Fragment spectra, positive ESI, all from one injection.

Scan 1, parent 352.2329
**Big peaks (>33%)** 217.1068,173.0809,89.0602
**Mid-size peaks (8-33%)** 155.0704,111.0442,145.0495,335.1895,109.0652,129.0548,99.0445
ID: C16H34NO7+; most likely C16H30O7 as [M+NH4]+. No structure assigned. A better scan would help confirm this. (p = 0.80). Observed at 156 s.
Peaks: 89.0602: C4H9O2+ | 99.0445: C5H7O2+ | 109.0652: C7H9O+ | 111.0442: C6H7O2+ | 129.0548: C6H9O3+ | 145.0495: C6H9O4+ | 155.0704: C8H11O3+ loss of C8H23NO4 | 173.0809: C8H13O4+ loss of C8H21NO3

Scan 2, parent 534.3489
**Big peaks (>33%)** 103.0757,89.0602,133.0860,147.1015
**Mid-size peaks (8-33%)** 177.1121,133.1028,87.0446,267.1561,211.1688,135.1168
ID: [M+NH4]+ of C23H48O12, probably COCCOCCOCCOCCOCCOCCOCCOCCOCCOCCOCCO. Class: Organooxygen compounds. (p = 0.74). Observed at 156 s.
Ranked candidates for C23H48O12 [M+NH4]+: COCCOCCOCCOCCOCCOCCOCCOCCOCCOCCOCCO, p=0.74 | none of these, p=0.26
Peaks: 87.0446: C4H7O2+ | 89.0602: C4H9O2+ | 103.0757: C5H11O2+ (piece *CCOCCOC) | 135.1168: C10H15+ | 147.1015: C7H15O3+ (piece *CCOCCOCCOC) | 177.1121: C8H17O4+ | 211.1688: C13H23O2+

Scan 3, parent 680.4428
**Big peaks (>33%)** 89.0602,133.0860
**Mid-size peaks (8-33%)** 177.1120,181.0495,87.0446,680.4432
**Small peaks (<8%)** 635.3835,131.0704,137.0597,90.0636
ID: C30H66NO15+; most likely C30H62O15 as [M+NH4]+. No structure assigned. Class: Organooxygen compounds. (p = 0.85). Observed at 154 s.
Ranked candidates for C30H62O15 [M+NH4]+: CCOCCOCCOCCOCCOCCOCCOCCOCCOCCOCCOCCOCCOCCOCCO, p=0.43 | OCCOCCOCCOCCOCCOCCOCCCCOCCOCCOCCOCCOCCOCCOCCO, p=0.17 | none of these, p=0.40
Peaks: 87.0446: C4H7O2+ | 89.0602: C4H9O2+ | 131.0704: C6H11O3+ | 137.0597: C8H9O2+ | 177.1120: C8H17O4+ | 181.0495: C9H9O4+ | 635.3835: C28H59O15+ loss of C2H7N | 680.4432: precursor

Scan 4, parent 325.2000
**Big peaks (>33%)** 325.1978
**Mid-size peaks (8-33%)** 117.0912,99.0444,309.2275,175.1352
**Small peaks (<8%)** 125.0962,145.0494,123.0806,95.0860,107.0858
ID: By mass alone: 125.0962 C8H13O+, 123.0806 C8H11O+, 117.0912 C6H13O2+, 107.0858 C8H11+, 99.0444 C5H7O2+, 95.0860 C7H11+. Observed at 171 s.

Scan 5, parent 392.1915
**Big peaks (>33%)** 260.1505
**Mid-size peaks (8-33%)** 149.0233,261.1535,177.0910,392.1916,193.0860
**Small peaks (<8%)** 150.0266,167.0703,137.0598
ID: Probably not a sample metabolite as such: magnesium adduct ion, MgC16H33N2O5Cl+. (p = 0.54). Observed at 154 s.

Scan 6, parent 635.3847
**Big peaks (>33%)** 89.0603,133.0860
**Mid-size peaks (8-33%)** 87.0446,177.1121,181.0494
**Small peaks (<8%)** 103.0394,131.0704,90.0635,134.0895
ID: [M+H]+ of C28H58O15, probably HO-PEG14-OH, OCCOCCOCCOCCOCCOCCOCCOCCOCCOCCOCCOCCOCCOCCO. (p = 0.83). Observed at 155 s.
Ranked candidates for C28H58O15 [M+H]+: HO-PEG14-OH, OCCOCCOCCOCCOCCOCCOCCOCCOCCOCCOCCOCCOCCOCCO, p=0.83 | none of these, p=0.17
Peaks: 87.0446: C4H7O2+ | 89.0603: C4H9O2+ (piece *CCOCCO) | 103.0394: C4H7O3+ | 131.0704: C6H11O3+ | 177.1121: C8H17O4+ (piece *CCOCCOCCOCCO) | 181.0494: C9H9O4+

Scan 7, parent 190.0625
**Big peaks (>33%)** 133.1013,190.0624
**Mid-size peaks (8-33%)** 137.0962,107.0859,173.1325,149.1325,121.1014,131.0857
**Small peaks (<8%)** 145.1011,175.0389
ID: By mass alone: 107.0859 C8H11+. Observed at 164 s.

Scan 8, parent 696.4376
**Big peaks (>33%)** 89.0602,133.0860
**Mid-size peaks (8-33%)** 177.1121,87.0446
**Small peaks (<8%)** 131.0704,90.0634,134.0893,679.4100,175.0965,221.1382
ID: [M+NH4]+ of C30H62O16, probably HO-PEG15-OH, OCCOCCOCCOCCOCCOCCOCCOCCOCCOCCOCCOCCOCCOCCOCCO. (p = 0.89). Observed at 158 s.
Ranked candidates for C30H62O16 [M+NH4]+: HO-PEG15-OH, OCCOCCOCCOCCOCCOCCOCCOCCOCCOCCOCCOCCOCCOCCOCCO, p=0.89 | none of these, p=0.11
Peaks: 87.0446: C4H7O2+ | 89.0602: C4H9O2+ (piece *CCOCCO) | 131.0704: C6H11O3+ | 177.1121: C8H17O4+ (piece *CCOCCOCCOCCO)

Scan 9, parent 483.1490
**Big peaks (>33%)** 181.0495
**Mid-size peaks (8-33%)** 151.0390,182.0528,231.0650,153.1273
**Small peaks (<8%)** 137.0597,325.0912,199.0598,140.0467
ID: [M+H]+ of C22H26O12; a weak lead is 4-Hydroxy-2-methoxyphenol 1-O-(6-O-syringoyl)glucoside, COc1cc(O)ccc1OC1OC(COC(=O)c2cc(OC)c(O)c(OC)c2)C(O)C(O)C1O or something close to it. (p = 0.51). Observed at 153 s.
Ranked candidates for C22H26O12 [M+H]+: COc1cc(OC2OC(COC(=O)c3cc(OC)c(O)c(OC)c3)C(O)C(O)C2O)ccc1O, p=0.13 | 4-Hydroxy-2-methoxyphenol 1-O-(6-O-syringoyl)glucoside, COc1cc(O)ccc1OC1OC(COC(=O)c2cc(OC)c(O)c(OC)c2)C(O)C(O)C1O, p=0.07 | none of these, p=0.80
Peaks: 137.0597: C8H9O2+ | 151.0390: C8H7O3+ | 153.1273: C10H17O+ | 181.0495: C9H9O4+ | 231.0650: C13H11O4+

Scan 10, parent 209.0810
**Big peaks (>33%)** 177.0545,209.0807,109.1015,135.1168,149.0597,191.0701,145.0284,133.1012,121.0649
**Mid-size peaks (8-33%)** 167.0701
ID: [M+H]+ of C11H12O4; best candidate, uncertain: Sinapaldehyde, COc1cc(C=CC=O)cc(OC)c1O. (p = 0.53). Observed at 165 s.
Ranked candidates for C11H12O4 [M+H]+: Sinapaldehyde, COc1cc(C=CC=O)cc(OC)c1O, p=0.53 | none of these, p=0.47
Peaks: 109.1015: C8H13+ loss of C3O4 | 121.0649: C8H9O+ loss of C3H4O3 | 145.0284: C9H5O2+ loss of C2H8O2 | 149.0597: C9H9O2+ loss of C2H4O2 | 167.0701: C9H11O3+ loss of C2H2O | 177.0545: C10H9O3+ loss of CH4O | 191.0701: C11H11O3+ loss of H2O | 209.0807: precursor

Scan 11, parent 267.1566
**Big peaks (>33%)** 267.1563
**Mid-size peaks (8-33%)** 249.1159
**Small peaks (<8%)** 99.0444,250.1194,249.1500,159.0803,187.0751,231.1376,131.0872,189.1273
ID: Ion formula C13H24NaO4+; adduct and structure open. This ion alone may not settle the call. Observed at 152 s.

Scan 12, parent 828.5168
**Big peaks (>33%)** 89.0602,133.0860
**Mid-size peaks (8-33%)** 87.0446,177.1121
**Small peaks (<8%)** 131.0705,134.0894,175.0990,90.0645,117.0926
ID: [M+NH4]+ of C36H74O19, probably OCCOCCOCCOCCOCCOCCOCCOCCOCCOCCOCCOCCOCCOCCOCCOCCOCCOCCO. Class: Organooxygen compounds. (p = 0.70). Observed at 168 s.
Ranked candidates for C36H74O19 [M+NH4]+: OCCOCCOCCOCCOCCOCCOCCOCCOCCOCCOCCOCCOCCOCCOCCOCCOCCOCCO, p=0.70 | none of these, p=0.30
Peaks: 87.0446: C4H7O2+ | 89.0602: C4H9O2+ (piece *CCOCCO) | 131.0705: C6H11O3+ | 177.1121: C8H17O4+ (piece *CCOCCOCCOCCO)

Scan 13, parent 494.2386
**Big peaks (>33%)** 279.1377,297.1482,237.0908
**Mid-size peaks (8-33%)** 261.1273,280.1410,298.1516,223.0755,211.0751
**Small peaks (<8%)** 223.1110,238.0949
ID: Ion formula C25H36NO9+; adduct and structure open. (p = 1.00). Observed at 150 s.
Peaks: 211.0751: C14H11O2+ | 223.0755: C15H11O2+ | 223.1110: C16H15O+ | 237.0908: C16H13O2+ | 261.1273: C19H17O+ | 297.1482: C19H21O3+ loss of C6H15NO6

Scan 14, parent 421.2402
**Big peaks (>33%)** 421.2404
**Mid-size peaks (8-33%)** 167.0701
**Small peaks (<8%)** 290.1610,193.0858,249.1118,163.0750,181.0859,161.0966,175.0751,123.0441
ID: C18H38NaO9+; most likely C18H38O9 as [M+Na]+. No structure assigned. This ion alone may not settle the call. (p = 0.75). Observed at 148 s.
Peaks: 123.0441: C7H7O2+ | 161.0966: C11H13O+ | 163.0750: C10H11O2+ | 167.0701: C9H11O3+ | 175.0751: C11H11O2+ | 181.0859: C10H13O3+ | 193.0858: C11H13O3+ | 421.2404: precursor

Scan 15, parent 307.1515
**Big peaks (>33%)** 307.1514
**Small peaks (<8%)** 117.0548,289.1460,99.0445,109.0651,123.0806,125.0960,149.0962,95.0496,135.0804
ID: C15H24NaO5+; most likely C15H24O5 as [M+Na]+. No structure assigned. (p = 0.85). Observed at 163 s.
Peaks: 95.0496: C6H7O+ | 99.0445: C5H7O2+ | 109.0651: C7H9O+ loss of C8H15NaO4 | 117.0548: C5H9O3+ loss of C10H15NaO2 | 123.0806: C8H11O+ loss of C7H13NaO4 | 125.0960: C8H13O+ loss of C7H11NaO4 | 135.0804: C9H11O+ loss of C6H13NaO4 | 149.0962: C10H13O+ loss of C5H11NaO4 | 307.1514: precursor

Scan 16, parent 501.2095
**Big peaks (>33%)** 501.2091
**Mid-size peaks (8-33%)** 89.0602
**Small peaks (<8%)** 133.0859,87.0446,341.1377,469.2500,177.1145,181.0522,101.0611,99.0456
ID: [M+Na]+ of C25H34O9; a weak lead is OCC1OC(OC(CCc2ccc(O)cc2)CC(O)CCc2ccc(O)cc2)C(O)C(O)C1O or something close to it. This ion alone may not settle the call. (p = 0.51). Observed at 171 s.
Peaks: 87.0446: C4H7O2+ | 89.0602: C4H9O2+ | 501.2091: precursor

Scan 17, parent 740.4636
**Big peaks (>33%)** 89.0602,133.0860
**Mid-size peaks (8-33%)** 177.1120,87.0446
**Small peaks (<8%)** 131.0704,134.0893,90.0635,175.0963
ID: [M+NH4]+ of C32H66O17, probably HO-PEG16-OH, OCCOCCOCCOCCOCCOCCOCCOCCOCCOCCOCCOCCOCCOCCOCCOCCO. (p = 0.84). Observed at 161 s.
Ranked candidates for C32H66O17 [M+NH4]+: HO-PEG16-OH, OCCOCCOCCOCCOCCOCCOCCOCCOCCOCCOCCOCCOCCOCCOCCOCCO, p=0.84 | none of these, p=0.16
Peaks: 87.0446: C4H7O2+ | 89.0602: C4H9O2+ (piece *CCOCCO) | 131.0704: C6H11O3+ | 177.1120: C8H17O4+ (piece *CCOCCOCCOCCO)

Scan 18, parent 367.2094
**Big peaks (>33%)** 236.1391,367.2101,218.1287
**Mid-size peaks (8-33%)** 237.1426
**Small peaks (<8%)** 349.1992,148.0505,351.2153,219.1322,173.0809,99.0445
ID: [M+Na]+ of C18H32O6; a weak lead is delta14-9-PhytoF, CCC(O)C=CC(O)C1CC(O)C(CCCCCCCC(=O)O)O1 or something close to it. A better scan would help confirm this. (p = 0.54). Observed at 148 s.
Ranked candidates for C18H32O6 [M+Na]+: delta14-9-PhytoF, CCC(O)C=CC(O)C1CC(O)C(CCCCCCCC(=O)O)O1, p=0.13 | delta10-13-PhytoF, CCC1OC(C(O)C=CC(O)CCCCCCCC(=O)O)CC1O, p=0.06 | delta14-10-PhytoF, CCC(O)C=CC1OC(C(O)CCCCCCCC(=O)O)CC1O, p=0.06 | FA 18:2+4O, CCC(O)C1CC(O)C(C=CC(O)CCCCCCCC(=O)O)O1, p=0.05 | CCC(O)C1CC(O)C(CC=CCC(O)CCCCCC(=O)O)O1, p=0.04 | none of these, p=0.66
Peaks: 349.1992: C18H30NaO5+ loss of H2O | 367.2101: precursor

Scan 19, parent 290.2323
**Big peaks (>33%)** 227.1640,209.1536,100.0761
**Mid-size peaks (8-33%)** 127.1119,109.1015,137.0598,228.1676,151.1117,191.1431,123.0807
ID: Ion formula probably C15H32NO4+. (p = 0.85). Observed at 157 s.
Peaks: 109.1015: C8H13+ loss of C7H19NO4 | 123.0807: C8H11O+ loss of C7H21NO3 | 127.1119: C8H15O+ loss of C7H17NO3 | 137.0598: C8H9O2+ loss of C7H23NO2 | 151.1117: C10H15O+ loss of C5H17NO3 | 191.1431: C13H19O+ loss of C2H13NO3 | 209.1536: C13H21O2+ loss of C2H11NO2 | 227.1640: C13H23O3+ loss of C2H9NO

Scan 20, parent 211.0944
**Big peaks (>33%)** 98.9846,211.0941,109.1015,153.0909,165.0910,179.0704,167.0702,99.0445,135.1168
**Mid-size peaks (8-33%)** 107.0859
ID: C9H16NaO4+; most likely C9H16O4 as [M+Na]+. No structure assigned. A better scan would help confirm this. (p = 0.78). Observed at 169 s.
Ranked candidates for C9H16O4 [M+Na]+: Azelaic acid, O=C(O)CCCCCCCC(=O)O, p=0.09 | 4,6-dihydroxy-3,5,7-trimethyloxepan-2-one, CC1OC(=O)C(C)C(O)C(C)C1O, p=0.03 | none of these, p=0.88
Peaks: 99.0445: C5H7O2+ loss of C4H9NaO2 | 107.0859: C8H11+ loss of CH5NaO4 | 109.1015: C8H13+ loss of CH3NaO4 | 153.0909: C9H13O2+ loss of H3NaO2 | 211.0941: precursor

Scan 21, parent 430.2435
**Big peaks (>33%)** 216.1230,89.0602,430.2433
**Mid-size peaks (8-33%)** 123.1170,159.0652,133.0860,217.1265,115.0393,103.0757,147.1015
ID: [M+H]+ of C21H35NO8; best candidate, uncertain: COC(=O)CCC(=O)OCCN1C(C)(C)CC(OC(=O)CCC(=O)OC)CC1(C)C. (p = 0.64). Observed at 158 s.
Ranked candidates for C21H35NO8 [M+H]+: COC(=O)CCC(=O)OCCN1C(C)(C)CC(OC(=O)CCC(=O)OC)CC1(C)C, p=0.64 | none of these, p=0.36
Peaks: 89.0602: C4H9O2+ | 103.0757: C5H11O2+ | 115.0393: C5H7O3+ | 123.1170: C9H15+ | 147.1015: C7H15O3+ | 159.0652: C7H11O4+ | 216.1230: C10H18NO4+ | 430.2433: precursor

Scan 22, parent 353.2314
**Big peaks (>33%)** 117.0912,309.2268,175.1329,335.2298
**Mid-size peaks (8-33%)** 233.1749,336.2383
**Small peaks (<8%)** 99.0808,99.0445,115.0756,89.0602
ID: Ion formula probably C20H33O5+. A better scan would help confirm this. (p = 0.89). Observed at 171 s.
Peaks: 99.0445: C5H7O2+ | 99.0808: C6H11O+ | 115.0756: C6H11O2+ | 117.0912: C6H13O2+ | 175.1329: C9H19O3+ loss of C11H14O2 | 233.1749: C12H25O4+ loss of C8H8O

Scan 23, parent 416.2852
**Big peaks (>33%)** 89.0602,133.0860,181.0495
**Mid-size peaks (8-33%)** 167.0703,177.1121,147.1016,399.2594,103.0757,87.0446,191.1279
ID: C18H42NO9+; most likely C18H38O9 as [M+NH4]+. No structure assigned. (p = 0.80). Observed at 148 s.
Peaks: 87.0446: C4H7O2+ | 89.0602: C4H9O2+ | 103.0757: C5H11O2+ | 147.1016: C7H15O3+ | 167.0703: C9H11O3+ | 177.1121: C8H17O4+ | 181.0495: C9H9O4+ | 191.1279: C9H19O4+ | 399.2594: C18H39O9+ loss of NH3

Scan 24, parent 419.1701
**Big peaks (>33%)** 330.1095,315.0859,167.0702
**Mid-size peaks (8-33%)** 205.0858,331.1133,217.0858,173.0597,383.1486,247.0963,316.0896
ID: [M+H]+ of C22H26O8; probably syringaresinol, COc1cc(C2OCC3C(c4cc(OC)c(O)c(OC)c4)OCC23)cc(OC)c1O or a near isomer. (p = 0.80). Observed at 161 s.
Ranked candidates for C22H26O8 [M+H]+: syringaresinol, COc1cc(C2OCC3C(c4cc(OC)c(O)c(OC)c4)OCC23)cc(OC)c1O, p=0.44 | none of these, p=0.56
Peaks: 167.0702: C9H11O3+ | 173.0597: C11H9O2+ | 205.0858: C12H13O3+ | 217.0858: C13H13O3+ | 247.0963: C14H15O4+ loss of C8H12O4 | 315.0859: C17H15O6+ loss of C5H12O2 | 330.1095: C18H18O6+• | 383.1486: C22H23O6+ loss of 2 H2O

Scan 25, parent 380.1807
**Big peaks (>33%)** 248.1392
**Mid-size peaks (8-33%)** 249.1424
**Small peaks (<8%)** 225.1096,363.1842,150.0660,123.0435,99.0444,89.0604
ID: [M+H]+ of C18H25N3O6, probably CCCCCC(=O)Cc1cnc2ccn(C3OC(CO)C(O)C3O)c(=O)n12. (p = 0.71). Observed at 167 s.
Ranked candidates for C18H25N3O6 [M+H]+: CCCCCC(=O)Cc1cnc2ccn(C3OC(CO)C(O)C3O)c(=O)n12, p=0.71 | none of these, p=0.29
Peaks: 150.0660: C7H8N3O+ | 225.1096: C7H17N2O6+ loss of C11H9N | 248.1392: C13H18N3O2+ (piece *n1ccc2ncc(CC(=O)CCCCC)n2c1=O)

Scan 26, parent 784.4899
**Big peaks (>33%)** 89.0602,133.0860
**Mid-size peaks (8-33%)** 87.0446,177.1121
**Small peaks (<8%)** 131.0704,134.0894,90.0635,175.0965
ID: [M+NH4]+ of C34H70O18, probably HO-PEG17-OH, OCCOCCOCCOCCOCCOCCOCCOCCOCCOCCOCCOCCOCCOCCOCCOCCOCCO. Class: Organooxygen compounds. (p = 0.87). Observed at 164 s.
Ranked candidates for C34H70O18 [M+NH4]+: HO-PEG17-OH, OCCOCCOCCOCCOCCOCCOCCOCCOCCOCCOCCOCCOCCOCCOCCOCCOCCO, p=0.87 | none of these, p=0.13
Peaks: 87.0446: C4H7O2+ | 89.0602: C4H9O2+ (piece *CCOCCO) | 131.0704: C6H11O3+ | 177.1121: C8H17O4+ (piece *CCOCCOCCOCCO)

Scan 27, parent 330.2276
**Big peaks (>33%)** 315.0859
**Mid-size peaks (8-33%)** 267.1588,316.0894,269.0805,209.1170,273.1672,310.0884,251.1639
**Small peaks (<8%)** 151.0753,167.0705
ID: Ion formula probably C17H32NO5+. A better scan would help confirm this. Some main peaks are unassigned, so the spectrum may be mixed. Observed at 162 s.

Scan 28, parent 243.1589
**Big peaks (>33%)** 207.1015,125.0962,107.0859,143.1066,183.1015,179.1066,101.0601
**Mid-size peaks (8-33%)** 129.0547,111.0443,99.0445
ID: C13H23O4+; most likely C13H22O4 as [M+H]+. No structure assigned. (p = 0.89). Observed at 149 s.
Peaks: 99.0445: C5H7O2+ loss of C8H16O2 | 101.0601: C5H9O2+ loss of C8H14O2 | 107.0859: C8H11+ loss of C5H12O4 | 111.0443: C6H7O2+ loss of C7H16O2 | 125.0962: C8H13O+ loss of C5H10O3 | 129.0547: C6H9O3+ loss of C7H14O | 143.1066: C8H15O2+ loss of C5H8O2 | 179.1066: C11H15O2+ loss of C2H8O2 | 183.1015: C10H15O3+ loss of C3H8O

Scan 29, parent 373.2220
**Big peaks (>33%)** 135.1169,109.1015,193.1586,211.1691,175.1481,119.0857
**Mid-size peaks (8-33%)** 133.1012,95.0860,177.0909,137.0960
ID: C19H33O7+; most likely C19H32O7 as [M+H]+. No structure assigned. (p = 0.98). Observed at 165 s.
Ranked candidates for C19H32O7 [M+H]+: CC1=CC(=O)CC(C)(C)C1CCC(C)OC1OC(CO)C(O)C(O)C1O, p=0.12 | none of these, p=0.88
Peaks: 95.0860: C7H11+ | 109.1015: C8H13+ | 119.0857: C9H11+ | 135.1169: C10H15+ | 137.0960: C9H13O+ | 175.1481: C13H19+ loss of C6H14O7 | 177.0909: C11H13O2+ loss of C8H20O5 | 193.1586: C13H21O+ loss of C6H12O6 | 211.1691: C13H23O2+ loss of C6H10O5

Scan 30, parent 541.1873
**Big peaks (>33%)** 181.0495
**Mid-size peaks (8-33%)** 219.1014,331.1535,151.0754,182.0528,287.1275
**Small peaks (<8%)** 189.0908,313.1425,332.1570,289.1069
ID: Ion formula probably C23H34NaO13+. A better scan would help confirm this. (p = 0.73). Observed at 150 s.
Peaks: 151.0754: C9H11O2+ | 181.0495: C9H9O4+ | 189.0908: C12H13O2+ | 219.1014: C13H15O3+ | 287.1275: C17H19O4+ | 289.1069: C16H17O5+ | 313.1425: C17H22NaO4+

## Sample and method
Listed for the study as a whole: Homo sapiens, environmental samples
MS platform: Orbitrap (Q-Exactive)
Preparation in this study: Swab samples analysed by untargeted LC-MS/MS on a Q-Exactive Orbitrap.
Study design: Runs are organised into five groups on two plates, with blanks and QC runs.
Material: swab
